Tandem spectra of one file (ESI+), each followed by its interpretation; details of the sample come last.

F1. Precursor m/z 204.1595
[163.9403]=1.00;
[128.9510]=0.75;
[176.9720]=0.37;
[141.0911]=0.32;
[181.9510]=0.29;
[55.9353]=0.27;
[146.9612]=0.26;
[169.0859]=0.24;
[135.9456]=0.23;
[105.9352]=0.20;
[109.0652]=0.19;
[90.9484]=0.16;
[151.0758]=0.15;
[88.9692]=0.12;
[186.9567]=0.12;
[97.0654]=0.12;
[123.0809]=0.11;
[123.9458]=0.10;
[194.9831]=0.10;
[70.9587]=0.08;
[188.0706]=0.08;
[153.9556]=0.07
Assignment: Tentative composition C10H22NO3+. This scan alone may not settle the call. Much of the strong signal is not assigned to this ion. RT = 1.2 min

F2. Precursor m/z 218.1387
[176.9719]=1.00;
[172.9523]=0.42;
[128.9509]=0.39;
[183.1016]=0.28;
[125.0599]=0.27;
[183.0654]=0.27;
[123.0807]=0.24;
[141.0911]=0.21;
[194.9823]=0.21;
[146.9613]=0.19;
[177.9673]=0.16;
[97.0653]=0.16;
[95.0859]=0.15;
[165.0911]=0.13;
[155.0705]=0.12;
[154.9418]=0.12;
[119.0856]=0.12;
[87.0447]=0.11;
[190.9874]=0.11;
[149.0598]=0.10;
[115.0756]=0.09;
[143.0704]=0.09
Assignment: Ion formula C10H20NO4+; adduct and structure open. Much of the strong signal is not assigned to this ion. RT = 1.2 min

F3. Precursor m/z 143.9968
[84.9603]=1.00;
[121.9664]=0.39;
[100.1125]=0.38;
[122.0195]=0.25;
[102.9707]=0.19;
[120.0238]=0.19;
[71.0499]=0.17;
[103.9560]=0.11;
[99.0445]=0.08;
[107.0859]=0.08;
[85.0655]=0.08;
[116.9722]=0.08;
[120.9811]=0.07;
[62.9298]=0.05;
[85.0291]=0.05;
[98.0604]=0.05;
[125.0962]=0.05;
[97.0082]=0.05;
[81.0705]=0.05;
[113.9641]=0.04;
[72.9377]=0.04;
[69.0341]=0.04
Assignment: Reads as inorganic or metal-containing ion. This scan alone may not settle the call. Confidence 0.78. RT = 1.2 min

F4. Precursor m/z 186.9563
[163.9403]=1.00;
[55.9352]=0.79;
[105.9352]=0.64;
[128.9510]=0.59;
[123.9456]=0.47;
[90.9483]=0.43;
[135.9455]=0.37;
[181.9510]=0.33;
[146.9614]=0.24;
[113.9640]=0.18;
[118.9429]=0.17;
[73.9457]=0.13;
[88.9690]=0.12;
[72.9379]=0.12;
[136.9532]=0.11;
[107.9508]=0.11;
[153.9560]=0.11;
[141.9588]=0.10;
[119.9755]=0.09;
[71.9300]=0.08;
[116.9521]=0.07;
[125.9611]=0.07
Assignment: Reads as inorganic or metal-containing ion. Confidence 0.80. RT = 1.2 min

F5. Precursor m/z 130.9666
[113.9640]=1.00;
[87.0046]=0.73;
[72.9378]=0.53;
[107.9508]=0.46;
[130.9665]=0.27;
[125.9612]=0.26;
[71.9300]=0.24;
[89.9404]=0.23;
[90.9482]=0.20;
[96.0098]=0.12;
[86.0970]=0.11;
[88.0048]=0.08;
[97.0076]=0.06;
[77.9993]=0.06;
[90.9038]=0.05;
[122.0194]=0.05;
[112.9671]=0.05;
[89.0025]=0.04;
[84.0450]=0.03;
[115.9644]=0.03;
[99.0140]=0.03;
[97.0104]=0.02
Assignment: Probably not a sample metabolite as such: iron adduct ion, FeC2H5NO2+. Confidence 0.97. RT = 1.2 min

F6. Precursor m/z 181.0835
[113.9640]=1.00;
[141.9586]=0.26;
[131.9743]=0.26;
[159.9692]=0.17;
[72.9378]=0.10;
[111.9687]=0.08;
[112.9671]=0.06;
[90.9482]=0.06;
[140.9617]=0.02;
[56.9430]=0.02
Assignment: Ion formula C8H14NaO3+; adduct and structure open. Another ion of the same compound would help confirm this. Much of the strong signal is not assigned to this ion. RT = 1.2 min

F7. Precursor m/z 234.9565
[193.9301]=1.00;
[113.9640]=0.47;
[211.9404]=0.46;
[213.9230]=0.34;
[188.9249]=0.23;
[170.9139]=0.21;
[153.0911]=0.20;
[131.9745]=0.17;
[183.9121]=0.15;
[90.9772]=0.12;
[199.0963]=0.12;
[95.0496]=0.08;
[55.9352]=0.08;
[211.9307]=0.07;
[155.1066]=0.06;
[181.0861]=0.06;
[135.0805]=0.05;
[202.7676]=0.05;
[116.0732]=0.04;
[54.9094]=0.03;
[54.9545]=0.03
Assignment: Reads as inorganic or metal-containing ion. Confidence 0.80. RT = 1.2 min

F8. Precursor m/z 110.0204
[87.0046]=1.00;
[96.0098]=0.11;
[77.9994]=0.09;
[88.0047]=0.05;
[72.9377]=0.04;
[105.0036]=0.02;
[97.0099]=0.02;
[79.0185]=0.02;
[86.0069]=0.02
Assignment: Probably not a sample metabolite as such: magnesium adduct ion, MgC2H4N3O+. Confidence 0.92. RT = 1.2 min

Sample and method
Source: Homo sapiens
Mass spectrometer: Q Exactive
Study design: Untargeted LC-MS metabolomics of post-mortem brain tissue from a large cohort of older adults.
Run details: material: brain tissue
Data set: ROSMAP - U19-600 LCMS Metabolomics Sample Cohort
